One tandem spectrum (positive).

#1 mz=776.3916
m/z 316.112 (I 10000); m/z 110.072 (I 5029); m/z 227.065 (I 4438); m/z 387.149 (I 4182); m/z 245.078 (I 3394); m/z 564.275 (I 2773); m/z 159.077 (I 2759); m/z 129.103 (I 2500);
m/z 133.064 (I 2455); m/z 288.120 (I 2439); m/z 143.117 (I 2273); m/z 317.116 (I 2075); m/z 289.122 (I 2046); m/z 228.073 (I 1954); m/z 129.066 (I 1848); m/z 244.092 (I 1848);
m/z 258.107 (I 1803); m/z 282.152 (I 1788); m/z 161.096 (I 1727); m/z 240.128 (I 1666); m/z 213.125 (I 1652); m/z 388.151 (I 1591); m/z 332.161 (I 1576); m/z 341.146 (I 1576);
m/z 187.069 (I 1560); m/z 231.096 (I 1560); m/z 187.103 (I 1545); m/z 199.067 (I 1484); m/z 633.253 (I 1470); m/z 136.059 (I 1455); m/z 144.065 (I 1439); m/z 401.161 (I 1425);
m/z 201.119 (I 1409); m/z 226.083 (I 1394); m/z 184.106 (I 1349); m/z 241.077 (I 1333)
Fragments with one fitting formula: 144.065 C6H10NO3+. tR 224 s.

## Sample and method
Organism: Homo sapiens
MS platform: maXis
Material: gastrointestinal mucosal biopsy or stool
Method: aqueous extract, maXis
Title: Human dataset
